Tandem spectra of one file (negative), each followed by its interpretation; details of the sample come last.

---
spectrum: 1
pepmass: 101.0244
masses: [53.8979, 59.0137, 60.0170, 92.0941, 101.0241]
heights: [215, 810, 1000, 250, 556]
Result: Composition C4H5O3-; not identified further. Elutes at 3.0 min. Energy setting: 40.

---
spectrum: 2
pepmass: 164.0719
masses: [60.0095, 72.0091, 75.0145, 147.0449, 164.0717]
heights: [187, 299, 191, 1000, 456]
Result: Assigned ions: 147.0449 C9H7O2-, 72.0091 C2H2NO2-, 60.0095 CH2NO2-. [M-H]- of C9H11NO2, probably Phenylalanine, NC(Cc1ccccc1)C(=O)O. Class: Carboxylic acids and derivatives. (p = 0.86). Elutes at 3.0 min. Energy setting: 40.
Chance of each structure for C9H11NO2 [M-H]-: Phenylalanine, NC(Cc1ccccc1)C(=O)O (0.86); something else (0.14)

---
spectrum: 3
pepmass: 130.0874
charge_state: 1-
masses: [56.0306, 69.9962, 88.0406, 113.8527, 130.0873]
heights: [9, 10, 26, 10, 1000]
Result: Composition C6H12NO2-; not identified further. Elutes at 3.1 min. Energy setting: 40.

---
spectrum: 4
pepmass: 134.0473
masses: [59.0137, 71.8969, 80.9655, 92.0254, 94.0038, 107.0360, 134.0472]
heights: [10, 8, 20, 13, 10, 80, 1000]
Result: Composition C5H4N5-; not identified further. A better scan would help confirm this. (p = 0.98). Elutes at 3.1 min. Energy setting: 40.

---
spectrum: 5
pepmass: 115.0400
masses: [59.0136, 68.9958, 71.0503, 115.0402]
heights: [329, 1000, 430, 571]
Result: Likely formula C5H8O3 ([M-H]-, ion C5H7O3-). The spectrum may be mixed. Elutes at 3.2 min. Energy setting: 40.

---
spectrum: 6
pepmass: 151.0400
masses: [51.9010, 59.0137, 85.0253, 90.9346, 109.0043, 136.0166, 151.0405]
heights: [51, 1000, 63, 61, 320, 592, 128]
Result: Tentatively Vanillin, COc1cc(C=O)ccc1O or a related isomer (C8H8O3, [M-H]-). (p = 0.50). Elutes at 3.3 min. Energy setting: 40.
Chance of each structure for C8H8O3 [M-H]-: Vanillin, COc1cc(C=O)ccc1O (0.34); 3,4-Methylenedioxyanisole, COc1ccc2c(c1)OCO2 (0.11); 3-Methoxytropolone, COc1ccccc(O)c1=O (0.10); COc1c(C)c(O)cc2c1O2 (0.07); Ortho-Vanillin, COc1cccc(C=O)c1O (0.06); something else (0.32)

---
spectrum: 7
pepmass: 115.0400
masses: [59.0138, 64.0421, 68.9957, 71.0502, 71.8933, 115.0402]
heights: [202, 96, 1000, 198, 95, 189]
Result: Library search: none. Formula: undetermined. By mass alone: 71.0502 C4H7O-, 59.0138 C2H3O2-. The spectrum may be mixed. Elutes at 3.4 min. Energy setting: 40.

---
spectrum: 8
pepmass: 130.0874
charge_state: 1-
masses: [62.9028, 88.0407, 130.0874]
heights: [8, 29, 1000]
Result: Composition C6H12NO2-; not identified further. A better scan would help confirm this. (p = 0.95). Elutes at 3.4 min. Energy setting: 40.

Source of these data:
Organism or sample type: Homo sapiens
Acquired on: Thermo Q Exactive Plus Orbitrap
Preparation in this study: CD163 magnetic bead isolation of myeloid cells, dried, reconstituted in 50% acetonitrile; HILIC XBridge Amide column, Q Exactive Plus, positive/negative polarity switching, m/z 70-850.
This injection: material: peripheral blood myeloid cells; clinical group: glioblastoma; chromatography: HILIC; Water''s Xbridge amide (100 x 3mm, 3.5 um); treatment: PBMC
Study: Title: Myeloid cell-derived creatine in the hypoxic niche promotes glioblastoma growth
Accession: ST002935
